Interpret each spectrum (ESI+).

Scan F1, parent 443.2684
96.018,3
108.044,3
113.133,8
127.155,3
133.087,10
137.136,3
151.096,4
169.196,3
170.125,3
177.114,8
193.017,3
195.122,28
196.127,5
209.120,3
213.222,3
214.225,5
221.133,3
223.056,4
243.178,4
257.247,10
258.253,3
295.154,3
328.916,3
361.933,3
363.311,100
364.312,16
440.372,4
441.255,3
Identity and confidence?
Losses from the precursor: SO3 to 363.311. Assigned ions: 363.311 C20H43O5+, 195.122 C8H19O5+. [M+H]+ of C20H42O8S; a weak lead is CCCCCCCCCCCCOCCOCCOCCOCCOS(=O)(=O)O or something close to it. Estimated probability 0.55. Eluted at 380 s.
Structure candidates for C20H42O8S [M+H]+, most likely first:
CCCCCCCCCCCCOCCOCCOCCOCCOS(=O)(=O)O: 55%
none of these: 45%

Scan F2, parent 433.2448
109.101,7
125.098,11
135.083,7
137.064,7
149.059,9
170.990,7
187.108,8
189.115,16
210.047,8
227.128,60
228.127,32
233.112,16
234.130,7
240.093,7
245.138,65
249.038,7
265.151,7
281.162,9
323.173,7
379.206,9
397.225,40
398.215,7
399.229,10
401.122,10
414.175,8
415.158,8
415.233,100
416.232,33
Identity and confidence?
Losses from the precursor: H2O to 415.233, 2 H2O to 397.225. Best ion formula, uncertain: C21H37O9+. Eluted at 256 s.

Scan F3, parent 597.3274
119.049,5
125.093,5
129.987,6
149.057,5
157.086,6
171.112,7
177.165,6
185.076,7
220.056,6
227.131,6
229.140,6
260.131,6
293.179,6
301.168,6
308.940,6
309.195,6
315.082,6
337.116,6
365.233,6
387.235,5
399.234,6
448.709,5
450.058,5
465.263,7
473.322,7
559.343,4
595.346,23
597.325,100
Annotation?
Best ion formula, uncertain: C29H50NaO11+. Another ion of the same compound would help confirm this. Estimated probability 0.88. Eluted at 305 s.

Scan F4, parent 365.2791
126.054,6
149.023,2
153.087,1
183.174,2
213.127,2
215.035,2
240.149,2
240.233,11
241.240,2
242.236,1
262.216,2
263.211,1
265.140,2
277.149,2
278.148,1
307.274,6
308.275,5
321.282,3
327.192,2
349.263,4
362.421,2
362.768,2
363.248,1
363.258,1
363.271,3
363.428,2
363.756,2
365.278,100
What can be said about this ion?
[M+Na]+ of C19H38N2O3; a weak lead is Lauramidopropyl betaine, CCCCCCCCCCCC(=O)NCCC[N+](C)(C)CC(=O)[O-] or something close to it. A better scan would help confirm this. Estimated probability 0.54. Eluted at 274 s.
Structure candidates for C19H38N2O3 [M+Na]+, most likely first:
Lauramidopropyl betaine, CCCCCCCCCCCC(=O)NCCC[N+](C)(C)CC(=O)[O-]: 54%
none of these: 46%

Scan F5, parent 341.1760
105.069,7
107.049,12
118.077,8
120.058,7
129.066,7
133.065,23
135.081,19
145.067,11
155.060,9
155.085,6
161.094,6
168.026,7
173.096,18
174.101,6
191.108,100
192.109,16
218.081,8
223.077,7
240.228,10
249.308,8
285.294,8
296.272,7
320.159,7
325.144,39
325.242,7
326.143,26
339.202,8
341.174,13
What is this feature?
Tentatively Bisphenol A diglycidyl ether, CC(C)(c1ccc(OCC2CO2)cc1)c1ccc(OCC2CO2)cc1 (C21H24O4, [M+H]+). A better scan would help confirm this. Estimated probability 0.69. Eluted at 336 s.
Structure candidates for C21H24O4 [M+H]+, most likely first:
Bisphenol A diglycidyl ether, CC(C)(c1ccc(OCC2CO2)cc1)c1ccc(OCC2CO2)cc1: 69%
CC(C)(c1ccc(OCC2CO2)cc1)c1ccc(C2COOC2)cc1: 3%
none of these: 28%

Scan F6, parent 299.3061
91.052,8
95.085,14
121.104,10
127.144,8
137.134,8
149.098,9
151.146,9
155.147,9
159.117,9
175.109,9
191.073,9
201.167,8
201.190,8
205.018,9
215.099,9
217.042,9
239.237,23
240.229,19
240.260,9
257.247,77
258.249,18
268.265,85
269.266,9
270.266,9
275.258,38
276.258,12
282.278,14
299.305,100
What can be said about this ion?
Losses from the precursor: NH3 to 282.278, CH5N to 268.265, C3H9N to 240.229. Peaks explained: 268.265 C17H34NO+, 239.237 C16H31O+. Best ion formula, uncertain: C18H39N2O+. Eluted at 305 s.

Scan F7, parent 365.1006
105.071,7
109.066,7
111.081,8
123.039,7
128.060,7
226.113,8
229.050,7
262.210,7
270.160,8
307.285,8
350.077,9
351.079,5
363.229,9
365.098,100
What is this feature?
Best ion formula, uncertain: C19H18NaO6+. A better scan would help confirm this. Estimated probability 0.65. Eluted at 278 s.

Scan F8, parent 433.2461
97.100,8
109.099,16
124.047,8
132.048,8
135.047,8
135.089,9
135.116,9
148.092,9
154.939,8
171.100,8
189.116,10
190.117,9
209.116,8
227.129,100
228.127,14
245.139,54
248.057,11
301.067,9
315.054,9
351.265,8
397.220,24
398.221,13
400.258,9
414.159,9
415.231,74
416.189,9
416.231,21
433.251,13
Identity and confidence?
Losses from the precursor: H2O to 415.231, 2 H2O to 397.220. Best ion formula, uncertain: C21H37O9+. Eluted at 255 s.

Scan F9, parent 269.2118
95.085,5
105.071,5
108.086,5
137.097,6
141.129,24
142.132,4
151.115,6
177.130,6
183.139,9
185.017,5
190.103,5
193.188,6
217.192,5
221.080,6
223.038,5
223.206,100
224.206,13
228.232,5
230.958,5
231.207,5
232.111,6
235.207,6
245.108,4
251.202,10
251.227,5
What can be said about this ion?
Losses from the precursor: CH2O2 to 223.206. Best ion formula, uncertain: C16H29O3+. Estimated probability 0.84. Eluted at 349 s.

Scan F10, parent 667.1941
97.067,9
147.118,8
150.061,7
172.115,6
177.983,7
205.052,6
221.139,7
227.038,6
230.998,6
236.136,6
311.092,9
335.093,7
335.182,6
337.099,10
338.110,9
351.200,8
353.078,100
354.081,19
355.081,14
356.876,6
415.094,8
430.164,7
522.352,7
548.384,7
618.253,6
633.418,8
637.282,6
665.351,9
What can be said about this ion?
Best ion formula, uncertain: C32H36NaO14+. A better scan would help confirm this. Estimated probability 0.77. Eluted at 322 s.

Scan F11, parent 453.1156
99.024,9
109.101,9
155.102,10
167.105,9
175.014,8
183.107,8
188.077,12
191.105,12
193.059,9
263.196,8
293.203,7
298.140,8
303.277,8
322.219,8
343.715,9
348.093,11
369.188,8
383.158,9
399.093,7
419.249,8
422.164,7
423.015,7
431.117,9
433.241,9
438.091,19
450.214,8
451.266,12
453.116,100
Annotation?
Best ion formula, uncertain: C22H22NaO9+. Eluted at 266 s.

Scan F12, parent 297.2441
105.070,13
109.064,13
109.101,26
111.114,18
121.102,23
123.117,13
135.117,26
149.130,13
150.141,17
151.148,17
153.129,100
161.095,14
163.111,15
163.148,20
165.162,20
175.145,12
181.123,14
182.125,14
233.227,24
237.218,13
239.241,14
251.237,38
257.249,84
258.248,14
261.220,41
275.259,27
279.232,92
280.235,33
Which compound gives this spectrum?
Losses from the precursor: H2O to 279.232, 2 H2O to 261.220, CH2O2 to 251.237, CH2O2 + H2O to 233.227. Assigned ions: 279.232 C18H31O2+, 261.220 C18H29O+. Likely formula C18H32O3 ([M+H]+, ion C18H33O3+). Estimated probability 0.75. Eluted at 384 s.

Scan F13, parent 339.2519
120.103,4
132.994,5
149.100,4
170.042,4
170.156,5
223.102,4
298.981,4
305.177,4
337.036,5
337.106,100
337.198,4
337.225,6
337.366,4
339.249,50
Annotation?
Best ion formula, uncertain: C18H36NaO4+. A better scan would help confirm this. Much of the strong signal is not assigned to this ion. Eluted at 326 s.

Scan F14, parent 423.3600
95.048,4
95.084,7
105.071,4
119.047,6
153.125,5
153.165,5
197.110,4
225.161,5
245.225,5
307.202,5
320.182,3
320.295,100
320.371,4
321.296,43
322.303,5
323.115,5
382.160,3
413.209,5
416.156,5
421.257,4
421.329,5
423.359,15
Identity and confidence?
Peaks explained: 320.295 C21H38NO+, 119.047 C8H7O+, 95.084 C7H11+. [M+H]+ of C25H46N2O3; a weak lead is CCCCCC=CCC=CCCCCCCCC(=O)NCCC[N+](C)(C)CC(=O)[O-] or something close to it. Estimated probability 0.51. Eluted at 334 s.
Structure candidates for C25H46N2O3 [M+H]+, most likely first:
CCCCCC=CCC=CCCCCCCCC(=O)NCCC[N+](C)(C)CC(=O)[O-]: 51%
none of these: 49%

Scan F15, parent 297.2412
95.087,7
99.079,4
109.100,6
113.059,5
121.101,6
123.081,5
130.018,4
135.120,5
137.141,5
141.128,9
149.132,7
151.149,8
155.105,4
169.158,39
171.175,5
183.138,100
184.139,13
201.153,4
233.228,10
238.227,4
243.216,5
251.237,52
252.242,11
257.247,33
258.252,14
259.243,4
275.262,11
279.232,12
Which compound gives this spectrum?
Losses from the precursor: CH2O2 to 251.237. Likely formula C18H32O3 ([M+H]+, ion C18H33O3+). Estimated probability 0.85. Eluted at 381 s.

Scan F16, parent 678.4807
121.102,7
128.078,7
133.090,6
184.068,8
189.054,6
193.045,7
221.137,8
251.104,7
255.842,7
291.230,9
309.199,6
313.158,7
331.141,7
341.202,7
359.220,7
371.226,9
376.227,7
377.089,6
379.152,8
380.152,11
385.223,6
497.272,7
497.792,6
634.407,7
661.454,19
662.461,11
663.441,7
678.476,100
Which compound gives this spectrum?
Losses from the precursor: NH3 to 661.454. Best ion formula, uncertain: C35H68NO11+. A better scan would help confirm this. Estimated probability 0.74. Eluted at 383 s.

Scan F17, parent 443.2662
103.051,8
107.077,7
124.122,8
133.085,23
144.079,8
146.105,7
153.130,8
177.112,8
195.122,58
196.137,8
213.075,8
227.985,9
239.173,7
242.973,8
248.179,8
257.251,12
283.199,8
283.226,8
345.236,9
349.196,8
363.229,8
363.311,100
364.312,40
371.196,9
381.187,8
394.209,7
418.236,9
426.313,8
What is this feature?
Losses from the precursor: SO3 to 363.311. [M+H]+ of C20H42O8S; a weak lead is CCCCCCCCCCCCOCCOCCOCCOCCOS(=O)(=O)O or something close to it. A better scan would help confirm this. Estimated probability 0.53. Eluted at 381 s.
Structure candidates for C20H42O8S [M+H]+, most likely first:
CCCCCCCCCCCCOCCOCCOCCOCCOS(=O)(=O)O: 53%
none of these: 47%

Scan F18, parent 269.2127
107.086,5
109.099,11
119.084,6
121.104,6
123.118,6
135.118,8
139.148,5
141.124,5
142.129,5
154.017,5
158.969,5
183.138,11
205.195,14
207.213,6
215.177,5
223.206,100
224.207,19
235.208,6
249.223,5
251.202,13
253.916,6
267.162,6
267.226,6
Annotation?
Losses from the precursor: H2O to 251.202, CH2O2 to 223.206, CH2O2 + H2O to 205.195. Fragment formulas: 223.206 C15H27O+, 205.195 C15H25+. Best ion formula, uncertain: C16H29O3+. Estimated probability 0.81. Eluted at 350 s.

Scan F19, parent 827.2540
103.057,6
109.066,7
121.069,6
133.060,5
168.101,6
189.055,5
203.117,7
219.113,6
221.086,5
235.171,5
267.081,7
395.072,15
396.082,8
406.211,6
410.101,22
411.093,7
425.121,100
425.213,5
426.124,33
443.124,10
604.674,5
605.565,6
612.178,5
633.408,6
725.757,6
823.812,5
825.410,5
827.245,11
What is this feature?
Best ion formula, uncertain: C42H44NaO16+. Another ion of the same compound would help confirm this. Estimated probability 0.56. Eluted at 258 s.

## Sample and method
Organism or sample type: Homo sapiens
MS platform: maXis
Material: skin swab
Title: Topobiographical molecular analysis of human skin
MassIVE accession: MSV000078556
